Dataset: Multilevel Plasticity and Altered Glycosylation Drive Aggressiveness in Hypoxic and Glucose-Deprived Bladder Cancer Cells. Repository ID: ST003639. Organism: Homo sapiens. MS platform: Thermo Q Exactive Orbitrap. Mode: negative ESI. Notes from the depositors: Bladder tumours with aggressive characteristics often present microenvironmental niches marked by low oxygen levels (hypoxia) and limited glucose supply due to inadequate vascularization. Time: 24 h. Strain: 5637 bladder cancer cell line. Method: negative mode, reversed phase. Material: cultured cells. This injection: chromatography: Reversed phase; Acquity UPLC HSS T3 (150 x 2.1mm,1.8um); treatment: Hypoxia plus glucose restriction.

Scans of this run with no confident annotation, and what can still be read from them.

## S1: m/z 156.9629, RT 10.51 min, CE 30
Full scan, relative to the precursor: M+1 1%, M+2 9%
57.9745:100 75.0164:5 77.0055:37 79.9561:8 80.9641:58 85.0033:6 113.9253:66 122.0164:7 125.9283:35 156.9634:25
Likely inorganic or metal-containing ion. Estimated probability 0.80.

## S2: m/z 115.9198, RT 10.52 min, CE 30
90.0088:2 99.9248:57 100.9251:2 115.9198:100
Likely inorganic or metal-containing ion. Estimated probability 0.80.

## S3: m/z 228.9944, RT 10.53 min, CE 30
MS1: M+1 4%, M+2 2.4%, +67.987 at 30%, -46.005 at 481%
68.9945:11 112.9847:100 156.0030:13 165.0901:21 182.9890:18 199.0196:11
Ion formula probably C4H3F6O4-. A better scan would help confirm this.

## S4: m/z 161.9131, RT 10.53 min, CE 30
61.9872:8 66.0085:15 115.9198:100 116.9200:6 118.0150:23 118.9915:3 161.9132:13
Likely inorganic or metal-containing ion. Estimated probability 0.80.

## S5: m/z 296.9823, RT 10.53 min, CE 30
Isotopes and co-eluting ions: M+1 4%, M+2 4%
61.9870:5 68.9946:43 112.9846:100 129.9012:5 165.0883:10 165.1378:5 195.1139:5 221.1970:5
Likely inorganic or metal-containing ion. Estimated probability 0.80.

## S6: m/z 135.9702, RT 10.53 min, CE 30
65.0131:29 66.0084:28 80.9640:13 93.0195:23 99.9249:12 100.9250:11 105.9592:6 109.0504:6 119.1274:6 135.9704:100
Unassigned. The spectrum may be mixed.

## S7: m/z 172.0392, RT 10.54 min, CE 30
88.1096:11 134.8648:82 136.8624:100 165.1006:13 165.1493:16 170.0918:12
Likely inorganic or metal-containing ion. A better scan would help confirm this. Estimated probability 0.78. The spectrum may be mixed.

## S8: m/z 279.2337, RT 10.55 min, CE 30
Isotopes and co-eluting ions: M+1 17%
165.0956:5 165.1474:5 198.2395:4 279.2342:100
Ion formula probably C18H31O2-.

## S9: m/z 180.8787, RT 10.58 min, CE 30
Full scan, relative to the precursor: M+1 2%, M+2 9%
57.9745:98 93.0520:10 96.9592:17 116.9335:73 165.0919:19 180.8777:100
Likely inorganic or metal-containing ion. Estimated probability 0.80.

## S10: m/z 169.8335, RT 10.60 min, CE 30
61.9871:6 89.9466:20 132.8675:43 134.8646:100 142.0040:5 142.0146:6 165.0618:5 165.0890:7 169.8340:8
Likely inorganic or metal-containing ion. Estimated probability 0.80.

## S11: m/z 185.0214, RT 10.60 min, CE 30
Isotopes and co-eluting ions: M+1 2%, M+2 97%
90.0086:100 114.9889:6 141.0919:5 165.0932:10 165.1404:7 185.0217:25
No annotation.

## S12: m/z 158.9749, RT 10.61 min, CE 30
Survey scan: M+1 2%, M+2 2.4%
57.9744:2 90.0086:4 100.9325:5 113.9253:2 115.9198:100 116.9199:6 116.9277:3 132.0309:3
Likely inorganic or metal-containing ion. Estimated probability 0.80.

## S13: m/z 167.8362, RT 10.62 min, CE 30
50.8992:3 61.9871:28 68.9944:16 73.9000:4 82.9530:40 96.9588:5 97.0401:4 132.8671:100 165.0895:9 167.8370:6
Likely inorganic or metal-containing ion. Estimated probability 0.80.

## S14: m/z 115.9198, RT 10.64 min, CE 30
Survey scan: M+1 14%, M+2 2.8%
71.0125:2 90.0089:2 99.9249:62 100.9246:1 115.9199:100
Likely inorganic or metal-containing ion. Estimated probability 0.80.

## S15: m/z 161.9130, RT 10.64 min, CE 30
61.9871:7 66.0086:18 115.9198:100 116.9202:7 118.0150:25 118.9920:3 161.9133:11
Likely inorganic or metal-containing ion. Estimated probability 0.80.
